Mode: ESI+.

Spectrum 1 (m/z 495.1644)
123.0441=100 [C7H7O2+]; 131.0498=10 [C9H7O+]; 135.0436=9 [C8H7O2+]; 137.0219=9; 143.0495=16 [C10H7O+]; 147.0438=29 [C9H7O2+]; 148.0512=24 [C9H8O2+•]; 149.0574=33; 161.0595=91 [C10H9O2+]; 173.0592=37 [C11H9O2+]; 174.0642=10; 175.0739=12; 184.0741=29; 213.0542=10 [C13H9O3+]; 235.0736=11; 241.0490=27 [C14H9O4+]; 242.0518=8; 247.0733=9; 249.0910=11 [C17H13O2+]; 251.0699=17 [C16H11O3+]; 257.0818=14; 261.0864=8; 263.0717=11; 265.0852=14 [C17H13O3+]; 269.0815=18 [C16H13O4+]; 277.0860=21 [C18H13O3+]; 278.0865=10; 281.0804=25 [C17H13O4+]; 283.0948=8; 293.0806=13 [C18H13O4+]; 294.0821=12; 307.0974=16 [C19H15O4+]; 319.0979=11; 340.1602=8; 389.0995=10; 406.1056=22 [C23H18O7+•]
Call: [M+H]+ of C27H26O9; a weak lead is Princepin, OCC1Oc2ccc(C3OCC4C(c5ccc(O)c(O)c5)OCC34)cc2OC1c1ccc(O)c(O)c1 or something close to it. It comes off at 277 s.
Candidates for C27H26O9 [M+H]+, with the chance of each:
Princepin, OCC1Oc2ccc(C3OCC4C(c5ccc(O)c(O)c5)OCC34)cc2OC1c1ccc(O)c(O)c1 0.07
OCC1Oc2cc(C3OCC4C(c5ccc(O)c(O)c5)OCC34)ccc2OC1c1ccc(O)c(O)c1 0.05
OCC=Cc1ccc2c(c1)OC(CO)C(c1ccc3c(c1)OC(CO)C(c1ccc(O)c(O)c1)O3)O2 0.04
something else 0.84

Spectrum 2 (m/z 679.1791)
109.1017=8 [C8H13+]; 121.1010=8 [C9H13+]; 143.1070=5 [C8H15O2+]; 145.0995=5; 147.0455=8; 147.1148=7; 149.0585=7; 149.1340=6; 200.9809=6; 201.1623=13; 218.9939=5; 237.0126=5; 275.2388=8; 287.2402=6; 293.0759=6; 303.2314=9; 305.2451=8; 321.2429=6; 323.2589=9; 329.1029=22 [C18H17O6+]; 330.1042=7; 351.0835=100 [C18H16NaO6+]; 352.0844=23; 369.0940=10 [C18H18NaO7+]; 384.0464=8; 385.0646=5; 403.0709=5; 622.0211=6
Call: Ion formula probably C36H32NaO12+. It comes off at 269 s.

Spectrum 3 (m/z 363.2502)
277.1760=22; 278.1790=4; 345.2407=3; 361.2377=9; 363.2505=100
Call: Ion formula probably C20H36NaO4+. It comes off at 311 s.

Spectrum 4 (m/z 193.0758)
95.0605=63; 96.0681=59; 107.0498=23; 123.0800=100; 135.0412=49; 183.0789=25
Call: No formula scored well. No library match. It comes off at 297 s.

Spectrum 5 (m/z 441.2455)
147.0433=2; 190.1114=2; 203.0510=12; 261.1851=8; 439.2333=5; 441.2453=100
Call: Composition C21H38NaO8+; not identified further. A better scan would help confirm this. It comes off at 272 s.

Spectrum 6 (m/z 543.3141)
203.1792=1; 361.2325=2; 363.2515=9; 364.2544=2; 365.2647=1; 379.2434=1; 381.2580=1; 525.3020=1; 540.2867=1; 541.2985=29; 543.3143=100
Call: Precursor loses C6H12O6 to 363.2515. No formula scored well. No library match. It comes off at 270 s.

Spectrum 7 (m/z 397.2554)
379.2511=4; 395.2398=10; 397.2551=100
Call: Ion formula probably C20H38NaO6+. It comes off at 285 s.

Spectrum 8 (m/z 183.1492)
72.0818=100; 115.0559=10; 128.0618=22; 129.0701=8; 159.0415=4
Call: Ion formula probably C10H19N2O+. It comes off at 246 s.

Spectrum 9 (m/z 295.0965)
91.0543=14 [C7H7+]; 102.0478=8; 103.0540=46 [C8H7+]; 115.0536=12 [C9H7+]; 119.0493=33 [C8H7O+]; 123.0429=14; 128.0611=7; 129.0687=23; 130.0415=17 [C9H6O+•]; 131.0480=41; 132.0525=8; 133.0645=7 [C9H9O+]; 135.0433=100 [C8H7O2+]; 136.0511=30 [C8H8O2+•]; 137.0597=10 [C8H9O2+]; 139.0386=13 [C7H7O3+]; 143.0576=8; 145.0641=14 [C10H9O+]; 147.0439=88 [C9H7O2+]; 148.0510=36 [C9H8O2+•]; 149.0587=14 [C9H9O2+]; 157.0648=21 [C11H9O+]; 158.0695=7; 159.0446=10 [C10H7O2+]; 163.0389=43 [C9H7O3+]; 185.0591=38 [C12H9O2+]; 202.0782=12 [C16H10+•]; 203.0857=14 [C16H11+ (loss of C2H4O4)]; 221.0941=8; 231.0836=21; 249.0906=19 [C17H13O2+ (loss of CH2O2)]; 252.0773=7; 259.0735=9; 260.0803=9; 277.0874=22; 295.0957=8 [C18H15O4+ (precursor)]
Call: Likely formula C18H14O4 ([M+H]+, ion C18H15O4+). It comes off at 246 s.

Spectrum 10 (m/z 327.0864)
123.0396=5; 147.0439=17 [C9H7O2+]; 148.0498=9; 151.0379=5 [C8H7O3+]; 163.0386=100 [C9H7O3+]; 164.0451=44; 165.0519=8; 309.0707=7
Call: Ion formula probably C18H15O6+. It comes off at 319 s.

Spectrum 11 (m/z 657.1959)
123.0437=26 [C7H7O2+]; 131.0495=31 [C9H7O+]; 135.0437=28 [C8H7O2+]; 147.0438=100 [C9H7O2+]; 148.0511=55 [C9H8O2+•]; 149.0588=55 [C9H9O2+]; 159.0433=25 [C10H7O2+]; 163.0386=39 [C9H7O3+]; 165.0535=24; 173.0578=16; 175.0375=14; 177.0550=18 [C10H9O3+]; 189.0542=72 [C11H9O3+]; 201.0538=16 [C12H9O3+]; 207.0644=15 [C11H11O4+]; 219.0636=14; 263.0687=14; 269.0802=24 [C16H13O4+]; 281.0806=24 [C17H13O4+]; 282.0872=28; 283.0953=17; 291.0663=13; 293.0803=24 [C18H13O4+]; 294.0859=24; 295.0952=15; 297.0744=30; 309.0753=77 [C18H13O5+]; 310.0793=22; 312.0999=33 [C18H16O5+•]; 323.0910=19 [C19H15O5+]; 330.1082=22; 335.0904=19 [C20H15O5+]; 353.1015=21 [C20H17O6+]; 443.1127=16 [C26H19O7+]; 446.1349=17 [C26H22O7+•]; 461.1228=31 [C26H21O8+]
Call: Likely formula C36H32O12 ([M+H]+, ion C36H33O12+). Likely class: Furanoid lignans. It comes off at 324 s.

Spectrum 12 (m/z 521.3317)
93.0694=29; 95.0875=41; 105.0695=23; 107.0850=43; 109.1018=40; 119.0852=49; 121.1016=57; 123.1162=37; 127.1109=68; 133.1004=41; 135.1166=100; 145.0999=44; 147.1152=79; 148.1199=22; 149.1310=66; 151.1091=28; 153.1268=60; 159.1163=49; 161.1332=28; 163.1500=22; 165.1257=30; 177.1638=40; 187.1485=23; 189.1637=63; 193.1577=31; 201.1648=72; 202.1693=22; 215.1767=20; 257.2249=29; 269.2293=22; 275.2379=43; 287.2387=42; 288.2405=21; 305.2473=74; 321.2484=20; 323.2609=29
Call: Ion formula probably C26H49O10+. It comes off at 283 s.

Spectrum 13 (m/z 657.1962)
123.0445=16 [C7H7O2+]; 135.0452=5; 139.0393=7 [C7H7O3+]; 147.0436=33 [C9H7O2+]; 148.0511=19 [C9H8O2+•]; 149.0583=10; 151.0372=4; 161.0600=8 [C10H9O2+]; 163.0392=7 [C9H7O3+]; 165.0541=11 [C9H9O3+]; 173.0583=10; 255.0669=4; 257.0794=10; 263.0681=4; 269.0804=10 [C16H13O4+]; 273.0745=5; 280.0686=4; 281.0796=7; 285.0761=10 [C16H13O5+]; 293.0761=4; 294.0858=5; 299.0888=9; 307.0952=11; 309.0789=5; 311.0916=8 [C18H15O5+]; 319.0960=8 [C20H15O4+]; 329.1019=100 [C18H17O6+]; 330.1050=18; 331.0939=4; 337.1058=13 [C20H17O5+]; 353.1032=4; 431.1143=6; 443.1142=5; 455.1156=4; 457.1370=4; 639.1852=8 [C36H31O11+ (loss of H2O)]
Call: Ion formula probably C36H33O12+. It comes off at 267 s.

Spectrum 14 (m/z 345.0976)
102.0474=10; 103.0542=8 [C8H7+]; 107.0479=8; 119.0486=17 [C8H7O+]; 123.0441=62 [C7H7O2+]; 130.0412=25 [C9H6O+•]; 131.0482=39 [C9H7O+]; 133.0278=51 [C8H5O2+]; 134.0329=6; 135.0438=42 [C8H7O2+]; 136.0500=31; 137.0575=9; 145.0287=7 [C9H5O2+]; 147.0429=74; 148.0507=100; 149.0581=26; 151.0380=14 [C8H7O3+]; 159.0436=11 [C10H7O2+]; 161.0226=18 [C9H5O3+]; 163.0385=49 [C9H7O3+]; 165.0542=8 [C9H9O3+]; 179.0331=13 [C9H7O4+]; 187.0391=46 [C11H7O3+]; 191.0336=12 [C10H7O4+]; 199.0377=10; 205.0552=7; 217.0491=15 [C12H9O4+]; 223.0748=9 [C15H11O2+]; 233.0591=7 [C16H9O2+]; 235.0744=14 [C16H11O2+]; 251.0698=14 [C16H11O3+ (loss of C2H6O4)]; 263.0696=12 [C17H11O3+ (loss of CH6O4)]; 279.0653=16 [C17H11O4+ (loss of CH6O3)]; 291.0659=10 [C18H11O4+ (loss of 3 H2O)]; 297.0745=15; 309.0763=23 [C18H13O5+ (loss of 2 H2O)]
Call: Likely formula C18H16O7 ([M+H]+, ion C18H17O7+). It comes off at 251 s.
Candidates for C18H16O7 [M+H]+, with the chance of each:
O=C(O)C=Cc1ccc2c(c1)OC(CO)C(c1ccc(O)c(O)c1)O2 0.19
Isoamericanoic acid A, O=C(O)C=Cc1ccc2c(c1)OC(c1ccc(O)c(O)c1)C(CO)O2 0.11
something else 0.70

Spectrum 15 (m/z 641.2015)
103.0547=15 [C8H7+]; 119.0496=8 [C8H7O+]; 123.0439=25 [C7H7O2+]; 131.0485=75 [C9H7O+]; 132.0538=15; 135.0437=16 [C8H7O2+]; 139.0381=13 [C7H7O3+]; 147.0433=93 [C9H7O2+]; 148.0507=47; 149.0590=100 [C9H9O2+]; 150.0608=10; 159.0428=15; 163.0388=17 [C9H7O3+]; 166.0620=16 [C9H10O3+•]; 173.0591=26 [C11H9O2+]; 185.0592=35 [C12H9O2+]; 189.0532=10; 219.0797=10 [C16H11O+]; 235.0742=18; 247.0753=10 [C17H11O2+]; 251.0693=21 [C16H11O3+]; 253.0888=9; 257.0816=20 [C15H13O4+]; 263.0702=16 [C17H11O3+]; 265.0845=30; 269.0818=16; 275.0698=10 [C18H11O3+]; 279.0646=9 [C17H11O4+]; 281.0802=23 [C17H13O4+]; 282.0887=10; 293.0817=54 [C18H13O4+]; 294.0859=31; 295.0949=9; 311.0898=8; 312.0991=10; 337.1079=13 [C20H17O5+]
Call: Likely formula C36H32O11 ([M+H]+, ion C36H33O11+). It comes off at 301 s.

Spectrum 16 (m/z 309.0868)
180.0803=4 [C13H10N+]; 205.0758=6 [C14H9N2+]; 206.0835=22 [C14H10N2+•]; 207.0900=10; 217.0759=4; 221.0708=2; 232.0627=3; 234.0783=5; 235.0859=9 [C15H11N2O+ (loss of C2H2O3)]; 263.0813=100 [C16H11N2O2+ (loss of CH2O2)]; 264.0847=16; 281.0917=9 [C16H13N2O3+ (loss of CO)]; 309.0869=4 [C17H13N2O4+ (precursor)]
Call: Likely Flazin, O=C(O)c1cc2c([nH]c3ccccc32)c(-c2ccc(CO)o2)n1 (C17H12N2O4, [M+H]+). Likely class: Harmala alkaloids. It comes off at 273 s.
Candidates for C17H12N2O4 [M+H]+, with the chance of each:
Flazin, O=C(O)c1cc2c([nH]c3ccccc32)c(-c2ccc(CO)o2)n1 0.81
something else 0.19

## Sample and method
Source given for the study: food metagenome
Acquired on: maXis
Extract: ethanol-water (19:1)
Method: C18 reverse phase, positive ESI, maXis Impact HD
Material: Pitaya dried
Food source: plant
Dataset: GFOP - Food - Italy - Italy plate2
